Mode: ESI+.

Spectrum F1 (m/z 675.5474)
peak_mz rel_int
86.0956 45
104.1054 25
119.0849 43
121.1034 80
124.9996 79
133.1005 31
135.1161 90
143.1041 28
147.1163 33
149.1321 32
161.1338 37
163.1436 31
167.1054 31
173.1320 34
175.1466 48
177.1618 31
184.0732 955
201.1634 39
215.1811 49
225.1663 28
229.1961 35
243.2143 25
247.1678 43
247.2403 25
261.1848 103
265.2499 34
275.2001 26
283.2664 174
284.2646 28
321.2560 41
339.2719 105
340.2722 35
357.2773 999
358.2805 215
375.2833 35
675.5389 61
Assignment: By mass alone: 135.1161 C10H15+. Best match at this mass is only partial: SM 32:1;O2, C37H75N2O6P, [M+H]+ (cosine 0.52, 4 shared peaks). Elutes at 7.6 min.

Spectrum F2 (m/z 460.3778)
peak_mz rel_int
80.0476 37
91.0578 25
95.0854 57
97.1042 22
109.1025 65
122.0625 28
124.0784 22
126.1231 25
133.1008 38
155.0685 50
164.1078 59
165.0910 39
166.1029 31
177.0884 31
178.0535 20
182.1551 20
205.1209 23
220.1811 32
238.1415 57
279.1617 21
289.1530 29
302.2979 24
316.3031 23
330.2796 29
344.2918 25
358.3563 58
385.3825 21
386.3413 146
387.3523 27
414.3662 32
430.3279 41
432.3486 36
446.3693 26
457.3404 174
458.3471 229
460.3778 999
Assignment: Ion formula probably C29H50NO3+. Elutes at 7.6 min.

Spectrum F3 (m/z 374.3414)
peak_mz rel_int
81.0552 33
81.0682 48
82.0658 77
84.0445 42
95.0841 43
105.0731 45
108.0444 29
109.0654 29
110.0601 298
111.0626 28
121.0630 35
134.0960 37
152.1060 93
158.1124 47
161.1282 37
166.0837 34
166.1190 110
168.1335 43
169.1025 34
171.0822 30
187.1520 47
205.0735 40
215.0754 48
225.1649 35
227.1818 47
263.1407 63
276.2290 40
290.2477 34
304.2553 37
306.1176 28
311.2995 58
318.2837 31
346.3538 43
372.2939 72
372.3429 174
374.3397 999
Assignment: Ion formula probably C25H44NO+. Elutes at 7.7 min.

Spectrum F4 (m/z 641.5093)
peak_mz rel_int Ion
83.0860 36
88.0393 22
95.0869 34
97.0999 39
106.0500 251 C3H8NO3+
123.1167 22
145.0607 126 C5H9N2O3+
163.0703 69 C5H11N2O4+
219.2089 22
237.2202 380 C16H29O+
238.2209 45
266.2470 129 C17H32NO+
282.2454 22
284.2567 28
294.2411 999 C18H32NO2+
295.2448 195
308.2556 40
312.2518 260 C18H34NO3+
313.2569 38
326.2679 22
330.2650 163 C18H36NO4+
331.2681 26
381.2730 243 C21H37N2O4+
382.2765 46
399.2858 297 C21H39N2O5+
400.2850 65
413.3039 21
417.2946 46 C21H41N2O6+
418.2954 30
426.3228 29
623.4987 196 C36H67N2O6+
624.5038 105 C36H68N2O6+•
641.5101 51 C36H69N2O7+ precursor
Assignment: Ion C36H69N2O7+, likely [M+H]+ of C36H68N2O7; structure open. Likely class: Carboxylic acids and derivatives. Confidence 0.99. Elutes at 7.7 min.
Ranked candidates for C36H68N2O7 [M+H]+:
- Topostin D (D640), CCCCCCCCCCCCCC(CC(=O)NCC(=O)NC(CO)C(=O)O)OC(=O)CCCCCCCCCCCC(C)C: 0.14
- CC(C)CCCCCCCCCCCC(=O)OC(CCCCCCCCCCC(C)C)CC(=O)NCC(=O)NC(CO)C(=O)O: 0.14
- NAGlySer 15:0/16:0, CCCCCCCCCCCCCCC(=O)OC(CCCCCCCC)CCCCCCC(=O)NCC(=O)NC(CO)C(=O)O: 0.04
- other: 0.68

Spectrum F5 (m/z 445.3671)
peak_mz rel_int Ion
81.0699 237 C6H9+
83.0862 422 C6H11+
95.0856 170 C7H11+
97.1006 233 C7H13+
109.1016 232 C8H13+
111.0803 161 C7H11O+
111.1160 304 C8H15+
121.1002 271 C9H13+
123.1178 87
125.1331 305 C9H17+
135.1167 145 C10H15+
137.0585 107 C8H9O2+
137.0957 94 C9H13O+
139.0752 999 C8H11O2+
149.1295 130
151.0720 102
163.1495 281
165.0546 277 C9H9O3+
165.0897 596
167.1432 118 C11H19O+
177.1615 112
181.0492 93
193.0835 196
219.1367 109 C14H19O2+
221.1225 105
235.1281 115
245.1509 104
289.2868 181
307.2995 480 C21H39O+
308.3093 94
399.3593 105 C28H47O+
417.3751 178
427.3563 136 C29H47O2+
428.3633 100 C29H48O2+•
443.3291 332
445.3669 748 C29H49O3+ precursor
Assignment: Ion C29H49O3+, likely [M+H]+ of C29H48O3; structure open. Confidence 0.82. Elutes at 7.8 min.
Ranked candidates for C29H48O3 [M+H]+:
- CCCCCCCCCCCCCCCCCCC=CC(=O)c1ccc(OC)c(OC)c1 (in silico): 0.13
- CC(=CC(=O)c1c(C)c(O)c(C)c(C)c1O)CCCC(C)CCCC(C)CCCC(C)C: 0.07
- other: 0.80

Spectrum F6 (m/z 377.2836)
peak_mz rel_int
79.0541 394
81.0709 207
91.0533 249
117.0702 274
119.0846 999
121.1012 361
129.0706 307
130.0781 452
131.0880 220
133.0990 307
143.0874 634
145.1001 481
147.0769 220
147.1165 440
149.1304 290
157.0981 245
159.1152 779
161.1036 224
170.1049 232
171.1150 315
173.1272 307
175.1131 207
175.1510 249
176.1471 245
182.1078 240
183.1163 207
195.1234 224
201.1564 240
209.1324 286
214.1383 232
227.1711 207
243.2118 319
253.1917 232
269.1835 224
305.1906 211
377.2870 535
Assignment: By mass alone: 147.1165 C11H15+, 145.1001 C11H13+, 121.1012 C9H13+, 119.0846 C9H11+, 117.0702 C9H9+, 91.0533 C7H7+, 79.0541 C6H7+. Elutes at 7.8 min.

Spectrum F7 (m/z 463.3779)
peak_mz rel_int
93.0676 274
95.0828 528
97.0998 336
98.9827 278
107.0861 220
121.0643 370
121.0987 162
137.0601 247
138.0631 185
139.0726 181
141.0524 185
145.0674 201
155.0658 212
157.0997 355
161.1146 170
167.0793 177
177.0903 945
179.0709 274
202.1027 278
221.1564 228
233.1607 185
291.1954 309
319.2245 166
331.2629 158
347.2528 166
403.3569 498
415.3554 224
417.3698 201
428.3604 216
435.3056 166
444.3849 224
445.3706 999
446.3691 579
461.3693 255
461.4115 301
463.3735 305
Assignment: Ion formula probably C29H51O4+. Elutes at 8.0 min.

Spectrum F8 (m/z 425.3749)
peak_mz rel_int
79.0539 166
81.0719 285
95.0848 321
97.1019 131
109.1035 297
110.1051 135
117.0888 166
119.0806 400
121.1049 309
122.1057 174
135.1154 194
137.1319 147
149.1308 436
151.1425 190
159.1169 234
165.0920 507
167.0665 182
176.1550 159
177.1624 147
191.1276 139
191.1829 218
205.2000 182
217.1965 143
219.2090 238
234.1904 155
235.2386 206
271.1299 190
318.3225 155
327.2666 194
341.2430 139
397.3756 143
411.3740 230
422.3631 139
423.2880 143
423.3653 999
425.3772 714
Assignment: Composition C30H49O+; not identified further. This scan alone may not settle the call. Some main peaks are unassigned, so the spectrum may be mixed. Elutes at 8.0 min.

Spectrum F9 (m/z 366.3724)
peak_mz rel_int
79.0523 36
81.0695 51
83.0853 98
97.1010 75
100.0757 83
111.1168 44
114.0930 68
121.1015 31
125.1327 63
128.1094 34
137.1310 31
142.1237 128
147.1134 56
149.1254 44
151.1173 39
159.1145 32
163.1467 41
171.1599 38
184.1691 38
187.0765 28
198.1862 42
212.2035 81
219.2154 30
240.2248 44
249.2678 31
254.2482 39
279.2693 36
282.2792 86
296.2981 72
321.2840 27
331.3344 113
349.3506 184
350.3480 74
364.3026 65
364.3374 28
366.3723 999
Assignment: Ion formula probably C24H48NO+. Elutes at 8.0 min.

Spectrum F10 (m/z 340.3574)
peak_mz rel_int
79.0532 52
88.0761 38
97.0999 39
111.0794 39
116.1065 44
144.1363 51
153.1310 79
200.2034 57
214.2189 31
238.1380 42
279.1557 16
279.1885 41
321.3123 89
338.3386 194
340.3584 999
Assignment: Composition C22H46NO+; not identified further. This scan alone may not settle the call. Elutes at 8.1 min.

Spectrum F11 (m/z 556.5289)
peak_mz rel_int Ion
81.0687 83
83.0863 56 C6H11+
95.0858 87 C7H11+
97.1011 27
107.0877 52
109.1011 79 C8H13+
117.0669 27
120.0892 35
123.1143 53
124.0885 96
137.1340 30
140.0737 30
165.0925 152
206.1634 25
219.2124 31
240.2697 59
252.2716 191
253.2793 37
254.2833 41 C17H36N+
266.2811 87
269.2657 24
270.2792 311 C17H36NO+
271.2872 32
272.2578 26
284.2982 175
285.3000 42
288.2869 59
520.5070 174 C34H66NO2+
536.4922 28
538.5182 999 C34H68NO3+
539.5231 301
540.5209 44
541.4046 24
553.4433 27
554.4440 25
556.5324 603 C34H70NO4+ precursor
Assignment: A weak lead: Cer 34:0;O3, C34H69NO4, [M+H]+. This scan alone may not settle the call. Confidence 0.54. Elutes at 8.1 min.

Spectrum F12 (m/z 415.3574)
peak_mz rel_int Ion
81.0675 57
83.0841 71
94.0740 47
96.0888 51
97.1002 114 C7H13+
110.1015 46
123.0820 154
123.1181 94
125.1330 151 C9H17+
130.0778 57
131.0847 70 C10H11+
148.0538 63
151.0495 84
151.0741 999 C9H11O2+
152.0792 97
159.1154 70
162.0700 108
163.0698 73
163.1099 46
164.0776 46
165.0981 87
173.0975 53
175.0783 96
176.0834 68
177.0916 174 C11H13O2+
191.0843 61
191.1041 151
201.1711 59
203.1339 47
205.1232 116
219.1353 81
235.1511 54
276.2101 46
329.2986 47
413.3793 275
415.3625 245
Assignment: Ion formula probably C28H47O2+. Likely class: Prenol lipids. Confidence 0.56. Elutes at 8.1 min.
Ranked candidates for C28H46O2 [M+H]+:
- dehydro-gamma-tocopherol, Cc1c(O)cc2c(c1C)OC(C)(CCCC(C)CCCC(C)CCCC(C)C)C=C2: 0.07
- CC(=CCCC1(C)CCc2c(C)c(O)cc(C)c2O1)CCCC(C)CCCC(C)C: 0.07
- CC(=CCCC1(C)CCc2cc(O)c(C)c(C)c2O1)CCCC(C)CCCC(C)C: 0.07
- CC(C)=CCCC(C)CCCC(C)CCCC1(C)CCc2cc(O)c(C)c(C)c2O1: 0.06
- CC(=CCCC(C)CCCC1(C)CCc2c(C)c(O)cc(C)c2O1)CCCC(C)C: 0.06
- other: 0.67

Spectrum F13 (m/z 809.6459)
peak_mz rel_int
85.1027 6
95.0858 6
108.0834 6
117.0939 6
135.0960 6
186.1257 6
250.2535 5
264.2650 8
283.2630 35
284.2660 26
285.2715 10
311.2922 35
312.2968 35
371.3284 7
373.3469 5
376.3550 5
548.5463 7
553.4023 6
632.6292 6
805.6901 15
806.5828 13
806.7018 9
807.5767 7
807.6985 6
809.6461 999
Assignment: Ion formula probably C46H90NaO9+. Another ion of the same compound would help confirm this. Elutes at 8.2 min.

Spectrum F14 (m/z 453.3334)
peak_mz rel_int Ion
187.0365 999 C9H8NaO3+
188.0390 66
205.0467 85
453.3337 788 C28H46NaO3+ precursor
Assignment: Ion formula probably C28H46NaO3+. Confidence 0.58. Elutes at 8.2 min.
Ranked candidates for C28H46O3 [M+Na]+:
- Cc1c(O)cc2c(c1C=O)OC(C)(CCCC(C)CCCC(C)CCCC(C)C)CC2: 0.11
- Cc1cc(O)c(C=O)c2c1OC(C)(CCCC(C)CCCC(C)CCCC(C)C)CC2: 0.10
- CC(=O)c1c(O)ccc2c1OC(C)(CCCC(C)CCCC(C)CCCC(C)C)CC2: 0.06
- CC(=O)c1cc2c(cc1O)OC(C)(CCCC(C)CCCC(C)CCCC(C)C)CC2: 0.04
- other: 0.69

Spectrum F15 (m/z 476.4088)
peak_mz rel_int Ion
81.0697 52 C6H9+
85.1009 23
98.9840 999
111.1179 25
116.9926 44
121.0653 23
123.1199 27
137.0596 49 C8H9O2+
149.0925 23
151.0759 125 C9H11O2+
159.0807 32
165.0598 43
165.0927 70
166.0946 38
167.0709 238 C9H11O3+
177.0563 21
177.0927 31
178.0610 38
179.0686 39
188.0886 22
189.0918 34
191.0988 21
192.0769 26
193.0886 63
207.1039 61
235.1316 22
245.1555 22
249.1499 23
267.1732 67
413.3402 34
431.3005 33
431.3522 946 C28H47O3+
432.3537 201
433.3643 29
446.3754 22
474.3904 40
Assignment: Ion formula probably C30H54NO3+. This scan alone may not settle the call. Confidence 0.69. Elutes at 8.2 min.

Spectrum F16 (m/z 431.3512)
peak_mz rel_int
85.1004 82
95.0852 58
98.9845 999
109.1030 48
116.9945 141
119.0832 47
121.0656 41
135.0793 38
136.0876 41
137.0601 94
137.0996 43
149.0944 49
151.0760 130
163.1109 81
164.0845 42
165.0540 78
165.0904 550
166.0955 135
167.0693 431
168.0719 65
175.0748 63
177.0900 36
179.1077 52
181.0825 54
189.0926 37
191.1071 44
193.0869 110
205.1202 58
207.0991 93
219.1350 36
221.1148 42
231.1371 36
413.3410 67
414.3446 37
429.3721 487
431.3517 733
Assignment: Ion formula probably C28H47O3+. This scan alone may not settle the call. Elutes at 8.2 min.

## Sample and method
Source: Homo sapiens
Acquired on: maXis
Extract: 90% ethanol
Method: RP C18 LC-MS/MS positive, maXis qTOF
Material: feces (swab extract)
Title: AMG 500 antibiotics 09222016
